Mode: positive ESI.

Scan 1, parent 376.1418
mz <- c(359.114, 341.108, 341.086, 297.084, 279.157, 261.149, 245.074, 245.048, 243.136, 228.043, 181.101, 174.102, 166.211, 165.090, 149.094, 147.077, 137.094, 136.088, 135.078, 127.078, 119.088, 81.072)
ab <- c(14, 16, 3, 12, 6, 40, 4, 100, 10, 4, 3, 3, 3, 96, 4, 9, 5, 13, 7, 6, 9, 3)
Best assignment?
Ion formula C16H26NO7S+; adduct and structure open. Another ion of the same compound would help confirm this. It comes off at 3.9 min.

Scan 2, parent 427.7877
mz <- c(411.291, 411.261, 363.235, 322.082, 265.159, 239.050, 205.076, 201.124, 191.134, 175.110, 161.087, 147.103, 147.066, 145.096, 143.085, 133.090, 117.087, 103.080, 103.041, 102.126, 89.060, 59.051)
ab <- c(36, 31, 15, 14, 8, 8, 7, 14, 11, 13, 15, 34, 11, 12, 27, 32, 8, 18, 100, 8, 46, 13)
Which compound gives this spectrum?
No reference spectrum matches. Formula: undetermined. Fragments with one fitting formula: 89.060 C4H9O2+. Possible markers: 89.060 (polyethylene glycol unit). It comes off at 4.0 min.

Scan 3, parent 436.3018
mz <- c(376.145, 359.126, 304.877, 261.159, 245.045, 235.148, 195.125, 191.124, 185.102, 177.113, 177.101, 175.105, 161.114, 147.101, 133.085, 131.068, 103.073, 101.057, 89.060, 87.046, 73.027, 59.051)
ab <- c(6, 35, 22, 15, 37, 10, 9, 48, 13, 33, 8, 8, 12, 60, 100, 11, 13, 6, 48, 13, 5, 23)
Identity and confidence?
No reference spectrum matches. Formula: undetermined. Fragments with one fitting formula: 89.060 C4H9O2+, 59.051 C3H7O+. Possible markers: 89.060 (polyethylene glycol unit). It comes off at 4.0 min.

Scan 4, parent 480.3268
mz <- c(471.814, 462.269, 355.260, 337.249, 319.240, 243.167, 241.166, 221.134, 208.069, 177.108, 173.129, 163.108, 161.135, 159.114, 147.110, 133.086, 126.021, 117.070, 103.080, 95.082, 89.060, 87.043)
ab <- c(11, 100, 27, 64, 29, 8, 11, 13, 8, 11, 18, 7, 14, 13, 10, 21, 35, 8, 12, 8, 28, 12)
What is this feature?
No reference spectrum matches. Formula: undetermined. Fragments with one fitting formula: 89.060 C4H9O2+, 87.043 C4H7O2+. Possible markers: 89.060 (polyethylene glycol unit). It comes off at 4.0 min.

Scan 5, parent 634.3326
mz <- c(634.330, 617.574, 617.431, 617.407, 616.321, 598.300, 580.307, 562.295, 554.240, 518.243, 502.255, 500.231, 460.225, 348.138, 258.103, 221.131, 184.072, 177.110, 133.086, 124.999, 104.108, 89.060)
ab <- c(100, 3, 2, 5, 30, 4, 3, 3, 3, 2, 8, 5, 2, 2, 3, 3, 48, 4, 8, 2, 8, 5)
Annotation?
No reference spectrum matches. Ranked ion formulas (unconfirmed): C32H48N3O10+ (77% of fragment height). Fragments with one fitting formula: 104.108 C5H14NO+, 89.060 C4H9O2+. Possible markers: 104.108 (choline). It comes off at 4.0 min.

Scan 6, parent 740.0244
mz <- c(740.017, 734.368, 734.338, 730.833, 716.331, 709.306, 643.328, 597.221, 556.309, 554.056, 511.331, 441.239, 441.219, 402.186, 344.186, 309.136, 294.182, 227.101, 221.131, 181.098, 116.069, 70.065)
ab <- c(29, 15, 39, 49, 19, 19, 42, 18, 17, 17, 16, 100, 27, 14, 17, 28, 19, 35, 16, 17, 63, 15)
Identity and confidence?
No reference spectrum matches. Formula: undetermined. Fragments with one fitting formula: 70.065 C4H8N+. Possible markers: 70.065 (proline immonium). It comes off at 4.0 min.

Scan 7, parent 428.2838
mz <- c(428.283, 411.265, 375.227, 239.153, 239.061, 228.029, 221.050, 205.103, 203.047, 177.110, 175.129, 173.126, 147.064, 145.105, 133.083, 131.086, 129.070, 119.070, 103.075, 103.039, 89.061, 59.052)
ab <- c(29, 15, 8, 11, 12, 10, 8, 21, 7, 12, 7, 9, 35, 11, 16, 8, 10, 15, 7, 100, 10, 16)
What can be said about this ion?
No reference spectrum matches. Formula: undetermined. Fragments with one fitting formula: 129.070 C10H9+, 119.070 C5H11O3+, 103.039 C4H7O3+, 89.061 C4H9O2+. It comes off at 4.0 min.

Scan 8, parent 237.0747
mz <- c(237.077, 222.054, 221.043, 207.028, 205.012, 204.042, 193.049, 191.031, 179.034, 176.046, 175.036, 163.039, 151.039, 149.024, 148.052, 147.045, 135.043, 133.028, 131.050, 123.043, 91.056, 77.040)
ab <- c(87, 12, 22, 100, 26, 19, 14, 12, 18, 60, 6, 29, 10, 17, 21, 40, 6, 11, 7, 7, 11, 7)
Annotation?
C12H13O5+; most likely C12H12O5 as [M+H]+. No structure assigned. (p = 0.96). It comes off at 4.0 min.
Annotated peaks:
- 77.040 = C6H5+
- 91.056 = C7H7+
- 131.050 = C9H7O+
- 133.028 = C8H5O2+
- 135.043 = C8H7O2+
- 147.045 = C9H7O2+ loss of C3H6O3
- 149.024 = C8H5O3+ loss of C4H8O2
- 151.039 = C8H7O3+ loss of C4H6O2
- 163.039 = C9H7O3+ loss of C3H6O2
- 179.034 = C9H7O4+ loss of C3H6O
- 237.077 = C12H13O5+ precursor

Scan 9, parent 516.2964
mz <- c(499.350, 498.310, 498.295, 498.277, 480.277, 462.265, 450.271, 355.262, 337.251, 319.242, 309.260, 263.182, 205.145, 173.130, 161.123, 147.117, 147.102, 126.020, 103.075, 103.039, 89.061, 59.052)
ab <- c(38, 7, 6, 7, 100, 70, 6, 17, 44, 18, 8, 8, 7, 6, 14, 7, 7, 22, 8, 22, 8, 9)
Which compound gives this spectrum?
Tentatively taurohyocholic acid, CC(CCC(=O)NCCS(=O)(=O)O)C1CCC2C3C(O)C(O)C4CC(O)CCC4(C)C3CCC12C or a related isomer (C26H45NO7S, [M+H]+). (p = 0.60). It comes off at 4.0 min.
Ranked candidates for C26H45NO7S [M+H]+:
- 8% taurohyocholic acid, CC(CCC(=O)NCCS(=O)(=O)O)C1CCC2C3C(O)C(O)C4CC(O)CCC4(C)C3CCC12C
- 4% CC(CCC(=O)NCCS(=O)(=O)O)C1CCC2C3(O)CCC4CC(O)CCC4(C)C3CC(O)C12C
- 88% not listed
Annotated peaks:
- 103.039 = C4H7O3+
- 103.075 = C5H11O2+
- 126.020 = C5H4NO3+
- 147.102 = C7H15O3+
- 147.117 = C11H15+
- 205.145 = C10H21O4+
- 309.260 = C23H33+
- 319.242 = C24H31+
- 450.271 = C25H40NO4S+ loss of CH6O3
- 480.277 = C26H42NO5S+ loss of 2 H2O
- 498.295 = C26H44NO6S+ loss of H2O

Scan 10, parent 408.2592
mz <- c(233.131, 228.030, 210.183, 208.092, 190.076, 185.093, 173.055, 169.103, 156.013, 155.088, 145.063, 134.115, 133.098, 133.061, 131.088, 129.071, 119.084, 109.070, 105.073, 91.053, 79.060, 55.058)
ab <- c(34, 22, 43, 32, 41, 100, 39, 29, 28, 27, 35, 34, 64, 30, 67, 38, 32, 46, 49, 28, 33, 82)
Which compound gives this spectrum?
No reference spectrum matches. Formula: undetermined. Fragments with one fitting formula: 173.055 C6H9N2O4+, 169.103 C13H13+, 129.071 C10H9+. It comes off at 4.0 min.

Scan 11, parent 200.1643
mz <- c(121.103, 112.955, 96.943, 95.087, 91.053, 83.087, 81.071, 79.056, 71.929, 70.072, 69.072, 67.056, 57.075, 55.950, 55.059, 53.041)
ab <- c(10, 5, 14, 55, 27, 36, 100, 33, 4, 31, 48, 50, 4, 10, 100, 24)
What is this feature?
Ion formula C11H22NO2+; adduct and structure open. (p = 0.94). It comes off at 4.0 min.
Annotated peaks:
- 67.056 = C5H7+
- 79.056 = C6H7+
- 81.071 = C6H9+
- 83.087 = C6H11+
- 91.053 = C7H7+
- 95.087 = C7H11+

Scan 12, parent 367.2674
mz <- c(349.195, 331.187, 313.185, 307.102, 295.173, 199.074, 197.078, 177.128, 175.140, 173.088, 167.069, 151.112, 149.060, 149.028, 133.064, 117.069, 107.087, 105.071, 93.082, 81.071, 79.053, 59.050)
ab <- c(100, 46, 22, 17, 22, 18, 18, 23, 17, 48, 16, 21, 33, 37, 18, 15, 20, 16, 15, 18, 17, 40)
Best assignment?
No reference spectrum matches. Formula: undetermined. Fragments with one fitting formula: 107.087 C8H11+, 105.071 C8H9+, 81.071 C6H9+, 59.050 C3H7O+. It comes off at 4.1 min.

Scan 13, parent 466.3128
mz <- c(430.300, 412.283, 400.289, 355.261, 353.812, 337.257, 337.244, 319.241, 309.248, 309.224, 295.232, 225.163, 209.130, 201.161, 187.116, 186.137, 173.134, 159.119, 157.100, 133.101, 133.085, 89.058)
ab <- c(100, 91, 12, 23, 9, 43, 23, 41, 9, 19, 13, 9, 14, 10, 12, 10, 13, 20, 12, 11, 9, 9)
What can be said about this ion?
Tentatively glycocholic acid, CC(CCC(=O)NCC(=O)O)C1CCC2C3C(O)CC4CC(O)CCC4(C)C3CC(O)C12C or a related isomer (C26H43NO6, [M+H]+). (p = 0.59). It comes off at 4.1 min.
Annotated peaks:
- 133.101 = C10H13+
- 173.134 = C13H17+
- 225.163 = C17H21+
- 319.241 = C24H31+
- 337.257 = C24H33O+
- 400.289 = C25H38NO3+ loss of CH6O3
- 430.300 = C26H40NO4+ loss of 2 H2O

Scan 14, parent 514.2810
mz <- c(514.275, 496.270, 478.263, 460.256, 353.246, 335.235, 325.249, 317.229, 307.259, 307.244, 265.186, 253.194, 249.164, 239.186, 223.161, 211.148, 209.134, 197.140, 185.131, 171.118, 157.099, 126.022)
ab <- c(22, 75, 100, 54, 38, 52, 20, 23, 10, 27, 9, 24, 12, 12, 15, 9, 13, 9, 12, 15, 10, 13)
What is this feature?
C26H44NO7S+; most likely C26H43NO7S as [M+H]+. No structure assigned. (p = 0.70). It comes off at 4.1 min.
Ranked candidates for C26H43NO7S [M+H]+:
- 38% 7-oxo-taurodeoxycholate, CC(CCC(=O)NCCS(=O)(=O)O)C1CCC2C3C(=O)CC4CC(O)CCC4(C)C3CC(O)C12C
- 4% CC(CCC(=O)NCCS(=O)(=O)O)C1CCC23C4C(CC(O)C12C)C1(C)CCC(O)CC1CC43O
- 58% not listed
Annotated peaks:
- 126.022 = C2H8NO3S+
- 171.118 = C13H15+
- 209.134 = C16H17+
- 211.148 = C16H19+
- 239.186 = C15H27S+
- 249.164 = C19H21+
- 253.194 = C19H25+
- 353.246 = C24H33O2+
- 460.256 = C26H38NO4S+ loss of 3 H2O
- 478.263 = C26H40NO5S+ loss of 2 H2O

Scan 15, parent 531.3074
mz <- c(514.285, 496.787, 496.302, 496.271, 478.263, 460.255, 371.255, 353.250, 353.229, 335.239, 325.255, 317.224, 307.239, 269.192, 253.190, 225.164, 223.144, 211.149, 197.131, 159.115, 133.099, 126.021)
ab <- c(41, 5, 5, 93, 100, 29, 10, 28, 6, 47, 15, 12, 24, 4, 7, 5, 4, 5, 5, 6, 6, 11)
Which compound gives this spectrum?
Tentatively CC(C=CC(=O)NCCS(=O)(=O)O)C1CCC2C3C(O)C(O)C4CC(O)CCC4(C)C3CCC12C (C26H43NO7S, [M+NH4]+). A better scan would help confirm this. (p = 0.54). It comes off at 4.1 min.
Ranked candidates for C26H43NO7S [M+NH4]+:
- 54% CC(C=CC(=O)NCCS(=O)(=O)O)C1CCC2C3C(O)C(O)C4CC(O)CCC4(C)C3CCC12C
- 46% not listed
Annotated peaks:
- 133.099 = C5H13N2O2+
- 159.115 = C7H15N2O2+
- 197.131 = C10H17N2O2+
- 211.149 = C16H19+
- 223.144 = C12H19N2O2+
- 225.164 = C17H21+
- 269.192 = C19H25O+
- 307.239 = C18H31N2O2+
- 460.255 = C26H38NO4S+ loss of H9NO3
- 478.263 = C26H40NO5S+ loss of 2 H2O + NH3
- 496.271 = C26H42NO6S+ loss of H2O + NH3
- 514.285 = C26H44NO7S+ loss of NH3

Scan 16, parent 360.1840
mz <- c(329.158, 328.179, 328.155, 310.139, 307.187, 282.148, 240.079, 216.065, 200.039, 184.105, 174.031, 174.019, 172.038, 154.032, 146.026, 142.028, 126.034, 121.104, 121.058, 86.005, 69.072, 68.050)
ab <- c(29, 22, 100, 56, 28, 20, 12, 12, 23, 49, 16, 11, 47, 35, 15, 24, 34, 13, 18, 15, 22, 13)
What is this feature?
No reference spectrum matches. Formula: undetermined. Fragments with one fitting formula: 68.050 C4H6N+. It comes off at 4.1 min.

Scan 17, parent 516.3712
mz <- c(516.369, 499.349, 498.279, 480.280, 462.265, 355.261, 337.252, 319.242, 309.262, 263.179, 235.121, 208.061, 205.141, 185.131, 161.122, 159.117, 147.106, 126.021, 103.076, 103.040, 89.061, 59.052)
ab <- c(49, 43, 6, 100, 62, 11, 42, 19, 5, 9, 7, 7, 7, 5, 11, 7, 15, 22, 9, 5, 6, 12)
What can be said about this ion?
Tentative composition C24H54NO10+. This spectrum alone may not be enough to confirm it. Some main peaks are unassigned, so the spectrum may be mixed. It comes off at 4.1 min.

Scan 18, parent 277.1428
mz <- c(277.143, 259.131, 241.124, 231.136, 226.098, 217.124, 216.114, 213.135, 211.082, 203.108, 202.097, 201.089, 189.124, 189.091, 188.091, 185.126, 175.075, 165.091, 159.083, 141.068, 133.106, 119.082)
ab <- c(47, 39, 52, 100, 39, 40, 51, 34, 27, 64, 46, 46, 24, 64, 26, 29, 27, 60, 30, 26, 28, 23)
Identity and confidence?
C16H21O4+; most likely C16H20O4 as [M+H]+. No structure assigned. It comes off at 4.1 min.

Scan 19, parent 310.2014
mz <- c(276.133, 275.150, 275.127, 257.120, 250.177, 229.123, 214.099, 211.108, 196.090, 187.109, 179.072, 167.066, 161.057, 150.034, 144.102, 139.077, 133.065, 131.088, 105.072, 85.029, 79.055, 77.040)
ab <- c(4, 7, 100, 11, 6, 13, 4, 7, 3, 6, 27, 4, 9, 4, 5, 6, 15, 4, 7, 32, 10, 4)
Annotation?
Tentative composition C17H28NO4+. This spectrum alone may not be enough to confirm it. It comes off at 4.1 min.

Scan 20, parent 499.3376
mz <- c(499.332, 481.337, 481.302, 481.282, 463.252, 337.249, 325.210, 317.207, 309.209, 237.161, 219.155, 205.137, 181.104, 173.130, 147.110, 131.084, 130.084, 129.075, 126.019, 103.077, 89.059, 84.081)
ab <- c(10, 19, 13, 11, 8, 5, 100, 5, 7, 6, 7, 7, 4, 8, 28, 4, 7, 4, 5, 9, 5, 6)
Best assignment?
Tentative composition C31H47O5+. A better scan would help confirm this. Some main peaks are unassigned, so the spectrum may be mixed. It comes off at 4.1 min.

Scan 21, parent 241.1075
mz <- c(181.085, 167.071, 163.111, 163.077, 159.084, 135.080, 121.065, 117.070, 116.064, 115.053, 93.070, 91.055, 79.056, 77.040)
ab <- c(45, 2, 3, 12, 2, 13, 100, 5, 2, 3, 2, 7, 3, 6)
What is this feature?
C12H17O5+; most likely C12H16O5 as [M+H]+. No structure assigned. (p = 0.86). It comes off at 4.1 min.
Ranked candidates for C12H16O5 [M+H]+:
- 30% 3,4-dimethyl-5-carboxyethyl-2-furanpropanoic acid, Cc1c(CCC(=O)O)oc(CCC(=O)O)c1C
- 10% 3-methyl-5-carboxypropyl-2-furanpropanoic acid, Cc1cc(CCCC(=O)O)oc1CCC(=O)O
- 7% 2-carboxyethyl-5-furanpentanoic acid, O=C(O)CCCCc1ccc(CCC(=O)O)o1
- 5% 4-[2-(2-carboxyethyl)-4-methylfuran-3-yl]butanoic acid, Cc1coc(CCC(=O)O)c1CCCC(=O)O
- 48% not listed
Annotated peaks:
- 77.040 = C6H5+
- 91.055 = C7H7+
- 117.070 = C9H9+
- 121.065 = C8H9O+
- 135.080 = C9H11O+
- 163.077 = C10H11O2+ loss of C2H6O3
- 181.085 = C10H13O3+ loss of C2H4O2

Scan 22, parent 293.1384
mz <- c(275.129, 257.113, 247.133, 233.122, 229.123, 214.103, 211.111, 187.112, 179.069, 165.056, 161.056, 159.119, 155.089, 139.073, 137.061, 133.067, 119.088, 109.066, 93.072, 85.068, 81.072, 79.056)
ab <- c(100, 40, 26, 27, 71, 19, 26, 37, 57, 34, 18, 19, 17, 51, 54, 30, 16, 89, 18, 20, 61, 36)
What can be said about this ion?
C16H21O5+; most likely C16H20O5 as [M+H]+. No structure assigned. (p = 0.71). It comes off at 4.1 min.
Annotated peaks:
- 79.056 = C6H7+
- 109.066 = C7H9O+
- 137.061 = C8H9O2+
- 159.119 = C12H15+
- 165.056 = C9H9O3+
- 187.112 = C13H15O+
- 211.111 = C15H15O+ loss of CH6O4
- 229.123 = C15H17O2+ loss of CH2O2 + H2O
- 247.133 = C15H19O3+ loss of CH2O2
- 275.129 = C16H19O4+ loss of H2O

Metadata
Organism: Homo sapiens
Mass spectrometer: Q-Tof Premier
Study design: Serum metabolomics of human samples analysed by LC-MS on a Q-Tof Premier.
This injection: material: serum; method: Q-Tof Premier
Dataset: serum metabolomics
Repository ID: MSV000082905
